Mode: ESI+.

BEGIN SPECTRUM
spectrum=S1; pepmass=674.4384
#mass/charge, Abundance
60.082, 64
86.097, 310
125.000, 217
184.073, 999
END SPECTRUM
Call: Best ion formula, uncertain: C35H65NO9P+. Class: Glycerophospholipids. Confidence 0.90. Collision energy 27.5.
Assigned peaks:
60.082 C3H10N+
86.097 C5H12N+
125.000 C2H6O4P+
184.073 C5H15NO4P+

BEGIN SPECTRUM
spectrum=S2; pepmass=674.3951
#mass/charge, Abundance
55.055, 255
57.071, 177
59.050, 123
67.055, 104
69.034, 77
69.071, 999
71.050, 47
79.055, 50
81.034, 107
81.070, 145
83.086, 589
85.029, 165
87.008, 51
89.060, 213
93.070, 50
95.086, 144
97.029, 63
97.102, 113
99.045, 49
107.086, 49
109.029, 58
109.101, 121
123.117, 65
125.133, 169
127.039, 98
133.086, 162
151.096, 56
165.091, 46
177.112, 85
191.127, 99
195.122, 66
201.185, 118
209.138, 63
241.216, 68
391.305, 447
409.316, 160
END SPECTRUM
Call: Fragments with one fitting formula: 133.086 C6H13O3+, 127.039 C6H7O3+, 125.133 C9H17+, 123.117 C9H15+, 109.101 C8H13+, 109.029 C6H5O2+, 97.102 C7H13+, 97.029 C5H5O2+, 95.086 C7H11+, 89.060 C4H9O2+, 87.008 C3H3O3+, 85.029 C4H5O2+, 83.086 C6H11+, 81.070 C6H9+, 81.034 C5H5O+. Often a marker: 133.086 (polyethylene glycol unit), 89.060 (polyethylene glycol unit); isomers are possible. Collision energy 27.5.

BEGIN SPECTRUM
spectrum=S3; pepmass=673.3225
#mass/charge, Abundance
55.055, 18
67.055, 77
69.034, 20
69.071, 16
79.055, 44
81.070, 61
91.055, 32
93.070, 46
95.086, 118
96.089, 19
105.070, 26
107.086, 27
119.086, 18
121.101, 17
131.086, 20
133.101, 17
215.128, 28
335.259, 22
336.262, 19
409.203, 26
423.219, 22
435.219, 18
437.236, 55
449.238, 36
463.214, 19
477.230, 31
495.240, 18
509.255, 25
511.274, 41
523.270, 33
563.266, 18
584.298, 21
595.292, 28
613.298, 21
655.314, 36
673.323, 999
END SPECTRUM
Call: Mass differences fit H2O to 655.314. Fragments with one fitting formula: 133.101 C10H13+, 131.086 C10H11+, 121.101 C9H13+, 119.086 C9H11+, 107.086 C8H11+, 105.070 C8H9+, 95.086 C7H11+, 93.070 C7H9+, 91.055 C7H7+, 81.070 C6H9+. Often a marker: 91.055 (benzyl or tropylium); isomers are possible. Collision energy 27.5.

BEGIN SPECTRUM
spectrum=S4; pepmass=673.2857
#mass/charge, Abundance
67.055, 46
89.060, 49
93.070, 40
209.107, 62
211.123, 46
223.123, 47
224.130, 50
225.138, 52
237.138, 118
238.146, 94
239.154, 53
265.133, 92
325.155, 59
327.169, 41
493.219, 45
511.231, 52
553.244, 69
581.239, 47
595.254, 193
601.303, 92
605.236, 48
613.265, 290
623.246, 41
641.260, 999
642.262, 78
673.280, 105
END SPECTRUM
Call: C36H41N4O9+; most likely C36H40N4O9 as [M+H]+. No structure assigned. Collision energy 27.5.

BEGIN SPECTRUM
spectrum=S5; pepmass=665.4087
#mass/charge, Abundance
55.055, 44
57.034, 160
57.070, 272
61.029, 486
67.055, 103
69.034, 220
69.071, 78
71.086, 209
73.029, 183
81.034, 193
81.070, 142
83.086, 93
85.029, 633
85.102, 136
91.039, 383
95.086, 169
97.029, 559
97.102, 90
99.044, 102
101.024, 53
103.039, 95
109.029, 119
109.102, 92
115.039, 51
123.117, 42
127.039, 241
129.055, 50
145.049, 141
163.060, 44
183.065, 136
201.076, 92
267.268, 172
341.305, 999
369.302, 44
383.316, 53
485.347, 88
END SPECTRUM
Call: Best ion formula, uncertain: C33H61O13+. Collision energy 27.5.
Assigned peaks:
55.055 C4H7+
57.034 C3H5O+
57.070 C4H9+
61.029 C2H5O2+
67.055 C5H7+
69.034 C4H5O+
69.071 C5H9+
71.086 C5H11+
73.029 C3H5O2+
81.034 C5H5O+
81.070 C6H9+
83.086 C6H11+
85.029 C4H5O2+
85.102 C6H13+
91.039 C3H7O3+
95.086 C7H11+
97.029 C5H5O2+
97.102 C7H13+
99.044 C5H7O2+
101.024 C4H5O3+
103.039 C4H7O3+
109.029 C6H5O2+
109.102 C8H13+
115.039 C5H7O3+
123.117 C9H15+
127.039 C6H7O3+
129.055 C6H9O3+
145.049 C6H9O4+
163.060 C6H11O5+
183.065 C9H11O4+
201.076 C9H13O5+
267.268 C18H35O+
341.305 C21H41O3+
383.316 C23H43O4+
485.347 C27H49O7+

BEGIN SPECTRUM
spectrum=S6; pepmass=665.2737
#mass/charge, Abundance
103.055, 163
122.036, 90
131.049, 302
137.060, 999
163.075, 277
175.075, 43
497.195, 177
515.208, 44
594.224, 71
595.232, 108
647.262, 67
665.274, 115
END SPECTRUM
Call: Formula candidates: C32H45N2O11S+ 0.45. Fragments with one fitting formula: 103.055 C8H7+. Collision energy 27.5.

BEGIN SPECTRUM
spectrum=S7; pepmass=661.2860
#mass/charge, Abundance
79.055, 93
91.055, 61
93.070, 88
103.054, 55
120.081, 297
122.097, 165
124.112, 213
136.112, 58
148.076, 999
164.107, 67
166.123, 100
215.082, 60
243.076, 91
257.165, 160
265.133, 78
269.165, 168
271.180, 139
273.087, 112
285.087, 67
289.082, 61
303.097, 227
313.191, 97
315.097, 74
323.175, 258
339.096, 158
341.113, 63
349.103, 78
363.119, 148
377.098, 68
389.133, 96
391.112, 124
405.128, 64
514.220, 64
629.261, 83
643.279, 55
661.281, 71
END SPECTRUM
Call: Fragments with one fitting formula: 166.123 C10H16NO+, 164.107 C10H14NO+, 148.076 C9H10NO+, 124.112 C8H14N+, 122.097 C8H12N+, 120.081 C8H10N+, 103.054 C8H7+, 93.070 C7H9+, 91.055 C7H7+, 79.055 C6H7+. Often a marker: 120.081 (phenylalanine immonium); isomers are possible. Collision energy 27.5.

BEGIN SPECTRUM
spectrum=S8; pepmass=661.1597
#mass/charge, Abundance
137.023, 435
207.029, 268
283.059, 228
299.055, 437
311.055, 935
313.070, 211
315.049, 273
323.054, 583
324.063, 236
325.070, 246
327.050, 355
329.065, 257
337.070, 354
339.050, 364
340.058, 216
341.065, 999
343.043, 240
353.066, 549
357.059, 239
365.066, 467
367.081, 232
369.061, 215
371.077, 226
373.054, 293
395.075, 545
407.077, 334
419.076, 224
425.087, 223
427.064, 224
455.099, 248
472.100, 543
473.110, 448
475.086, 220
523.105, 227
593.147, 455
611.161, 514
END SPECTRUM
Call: Fragments with one fitting formula: 137.023 C7H5O3+. Collision energy 27.5.

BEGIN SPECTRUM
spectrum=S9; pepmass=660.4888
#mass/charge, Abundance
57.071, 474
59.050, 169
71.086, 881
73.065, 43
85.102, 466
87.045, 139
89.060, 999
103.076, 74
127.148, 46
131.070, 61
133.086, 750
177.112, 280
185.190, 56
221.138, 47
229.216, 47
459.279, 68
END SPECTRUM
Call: [M+NH4]+ of C32H66O12; a weak lead is CCCCCCCCCCOCCOCCOCCOCCOCCOCCOCCOCCOCCOCCOCCO or something close to it. Class: Organooxygen compounds. Confidence 0.59. Collision energy 27.5.
Chance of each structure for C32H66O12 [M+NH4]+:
0.59 CCCCCCCCCCOCCOCCOCCOCCOCCOCCOCCOCCOCCOCCOCCO
0.41 something else
Assigned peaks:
57.071 C4H9+
59.050 C3H7O+
71.086 C5H11+
73.065 C4H9O+
85.102 C6H13+
87.045 C4H7O2+
89.060 C4H9O2+
103.076 C5H11O2+
127.148 C9H19+
131.070 C6H11O3+
133.086 C6H13O3+
177.112 C8H17O4+
185.190 C12H25O+
221.138 C10H21O5+
229.216 C14H29O2+

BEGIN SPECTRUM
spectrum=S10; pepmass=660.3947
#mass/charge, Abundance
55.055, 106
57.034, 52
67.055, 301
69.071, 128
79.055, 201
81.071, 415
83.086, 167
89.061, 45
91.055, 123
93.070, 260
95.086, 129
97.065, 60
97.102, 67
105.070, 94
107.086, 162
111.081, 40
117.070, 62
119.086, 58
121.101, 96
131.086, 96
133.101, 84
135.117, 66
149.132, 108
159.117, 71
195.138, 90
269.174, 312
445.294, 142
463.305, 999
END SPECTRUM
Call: C33H58NO12+; most likely C33H54O12 as [M+NH4]+. No structure assigned. Confidence 0.81. Collision energy 27.5.
Assigned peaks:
55.055 C4H7+
57.034 C3H5O+
67.055 C5H7+
69.071 C5H9+
79.055 C6H7+
81.071 C6H9+
83.086 C6H11+
89.061 C4H9O2+
91.055 C7H7+
93.070 C7H9+
95.086 C7H11+
97.065 C6H9O+
97.102 C7H13+
105.070 C8H9+
107.086 C8H11+
111.081 C7H11O+
117.070 C9H9+
119.086 C9H11+
121.101 C9H13+
131.086 C10H11+
133.101 C10H13+
135.117 C10H15+
149.132 C11H17+
159.117 C12H15+
195.138 C12H19O2+
269.174 C15H25O4+
463.305 C27H43O6+

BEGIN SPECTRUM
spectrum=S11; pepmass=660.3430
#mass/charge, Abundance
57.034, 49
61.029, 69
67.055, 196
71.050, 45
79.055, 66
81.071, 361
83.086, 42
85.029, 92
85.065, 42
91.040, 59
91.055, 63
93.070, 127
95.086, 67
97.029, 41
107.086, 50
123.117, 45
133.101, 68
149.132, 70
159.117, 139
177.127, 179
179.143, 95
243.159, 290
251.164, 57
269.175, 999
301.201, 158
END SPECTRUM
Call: Formula candidates: C28H54NO16+ 0.68. If right, neutral C28H50O16, [M+NH4]+. If C28H54NO16+: main product ions: 301.201 C16H29O5+, 269.175 C15H25O4+, 251.164 C15H23O3+, 243.159 C13H23O4+, 179.143 C12H19O+, 177.127 C12H17O+, 159.117 C12H15+, 149.132 C11H17+, 133.101 C10H13+, 123.117 C9H15+, 107.086 C8H11+, 97.029 C5H5O2+, 95.086 C7H11+, 93.070 C7H9+, 91.055 C7H7+, 91.040 C3H7O3+, 85.065 C5H9O+, 85.029 C4H5O2+, 83.086 C6H11+, 81.071 C6H9+, 79.055 C6H7+, 71.050 C4H7O+, 67.055 C5H7+, 61.029 C2H5O2+, 57.034 C3H5O+. Collision energy 27.5.

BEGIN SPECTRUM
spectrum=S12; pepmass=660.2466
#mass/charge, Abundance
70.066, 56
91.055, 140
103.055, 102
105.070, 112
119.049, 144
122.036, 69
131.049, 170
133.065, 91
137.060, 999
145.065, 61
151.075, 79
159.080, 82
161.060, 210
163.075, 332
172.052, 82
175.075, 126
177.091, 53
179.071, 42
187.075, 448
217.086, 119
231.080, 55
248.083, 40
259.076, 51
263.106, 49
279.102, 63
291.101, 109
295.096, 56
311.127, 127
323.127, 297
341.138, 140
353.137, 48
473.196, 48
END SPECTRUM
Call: Fragments with one fitting formula: 159.080 C11H11O+, 145.065 C10H9O+, 133.065 C9H9O+, 131.049 C9H7O+, 105.070 C8H9+, 103.055 C8H7+, 91.055 C7H7+. Collision energy 27.5.

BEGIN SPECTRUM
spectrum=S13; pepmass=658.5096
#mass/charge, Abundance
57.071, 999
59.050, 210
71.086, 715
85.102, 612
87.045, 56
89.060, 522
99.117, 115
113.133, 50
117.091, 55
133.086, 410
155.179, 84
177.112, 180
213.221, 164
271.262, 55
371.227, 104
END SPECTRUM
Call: [M+NH4]+ of C33H68O11; a weak lead is C13-Alcohol-10-ethoxylate, CCCCCCCCCCCCCOCCOCCOCCOCCOCCOCCOCCOCCOCCOCCO or something close to it. Class: Organooxygen compounds. Confidence 0.52. Collision energy 27.5.
Chance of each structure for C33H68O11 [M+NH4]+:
0.38 C13-Alcohol-10-ethoxylate, CCCCCCCCCCCCCOCCOCCOCCOCCOCCOCCOCCOCCOCCOCCO
0.04 CC(C)CCCCCCCCCCOCCOCCOCCOCCOCCOCCOCCOCCOCCOCCO
0.58 something else
Assigned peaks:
57.071 C4H9+
59.050 C3H7O+
71.086 C5H11+
85.102 C6H13+
87.045 C4H7O2+
89.060 C4H9O2+
99.117 C7H15+
113.133 C8H17+
117.091 C6H13O2+
133.086 C6H13O3+
155.179 C11H23+
177.112 C8H17O4+
213.221 C14H29O+

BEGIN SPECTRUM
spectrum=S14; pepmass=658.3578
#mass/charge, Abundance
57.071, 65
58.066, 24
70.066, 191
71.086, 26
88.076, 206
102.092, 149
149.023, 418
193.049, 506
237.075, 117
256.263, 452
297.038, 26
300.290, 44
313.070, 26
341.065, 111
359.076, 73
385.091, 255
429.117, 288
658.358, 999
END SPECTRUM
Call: Fragments with one fitting formula: 149.023 C8H5O3+, 102.092 C5H12NO+, 88.076 C4H10NO+. Often a marker: 149.023 (phthalate); isomers are possible. Collision energy 27.5.

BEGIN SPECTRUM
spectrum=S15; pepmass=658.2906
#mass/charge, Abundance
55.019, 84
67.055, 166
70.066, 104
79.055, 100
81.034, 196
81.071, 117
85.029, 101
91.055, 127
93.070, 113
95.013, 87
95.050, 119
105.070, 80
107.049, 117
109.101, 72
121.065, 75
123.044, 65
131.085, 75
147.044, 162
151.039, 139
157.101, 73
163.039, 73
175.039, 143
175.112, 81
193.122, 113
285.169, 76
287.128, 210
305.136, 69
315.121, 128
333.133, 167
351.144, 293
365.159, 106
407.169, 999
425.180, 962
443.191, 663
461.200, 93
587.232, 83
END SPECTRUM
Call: Fragments with one fitting formula: 157.101 C12H13+, 151.039 C8H7O3+, 123.044 C7H7O2+, 121.065 C8H9O+, 109.101 C8H13+, 107.049 C7H7O+, 105.070 C8H9+, 95.050 C6H7O+, 95.013 C5H3O2+, 93.070 C7H9+, 91.055 C7H7+, 85.029 C4H5O2+, 81.034 C5H5O+, 79.055 C6H7+. Collision energy 27.5.

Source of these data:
Organism listed for the study: Passiflora edulis
Instrument: Q Exactive
Data set: Reference metabolome of Passiflora edulis, several tissues, redundant spectra removed
